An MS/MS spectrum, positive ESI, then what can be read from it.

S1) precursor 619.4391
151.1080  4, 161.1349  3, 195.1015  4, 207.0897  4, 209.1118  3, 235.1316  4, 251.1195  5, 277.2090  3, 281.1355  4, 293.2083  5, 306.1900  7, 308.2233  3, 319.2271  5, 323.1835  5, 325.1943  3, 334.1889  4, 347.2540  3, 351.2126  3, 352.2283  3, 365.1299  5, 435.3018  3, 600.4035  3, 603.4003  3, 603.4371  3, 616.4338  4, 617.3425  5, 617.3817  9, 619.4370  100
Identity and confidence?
Ion formula probably C31H64NaO10+. This ion alone may not settle the call. tR 6.9 min.

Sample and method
Sample origin: Homo sapiens
Acquired on: maXis
This injection: clinical group: deceased; extract: 80% methanol; method: reverse phase C18, positive ESI, maXis II; treatment: decomposition of donor body outdoors; material: skin swab
Study: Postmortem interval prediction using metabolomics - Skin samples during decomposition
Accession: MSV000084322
